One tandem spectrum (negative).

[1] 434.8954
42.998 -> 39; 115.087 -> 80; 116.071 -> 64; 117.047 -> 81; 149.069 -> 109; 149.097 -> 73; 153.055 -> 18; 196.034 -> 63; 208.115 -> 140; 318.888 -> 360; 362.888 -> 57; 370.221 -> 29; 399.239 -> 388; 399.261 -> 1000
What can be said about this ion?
Fragments with one fitting formula: 116.071 C5H10NO2-, 115.087 C5H11N2O-. It comes off at 3.0 min. CE 30.

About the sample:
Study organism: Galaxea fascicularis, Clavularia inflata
MS platform: ABI Sciex 6600 TripleTOF
Study design: Two symbiotic corals, the stony coral Galaxea fascicularis and the soft coral Clavularia inflata, were exposed to acute heat stress (33 °C for 72 h) or kept at 27 °C. Whole holobiont metabolomes were compared to identify lineage-specific thermal responses.
Sample metadata: treatment: control (27 °C); method: HILIC, negative mode; material: whole coral holobiont; time: 72 h; chromatography: HILIC; ACQUITY UPLC BEH Amide (100 x 2.1mm,1.7um)
Title: Lineage-Specific Thermal Tolerance Mechanisms in Stony and Soft Corals: Insights from Photophysiology and Metabolomics
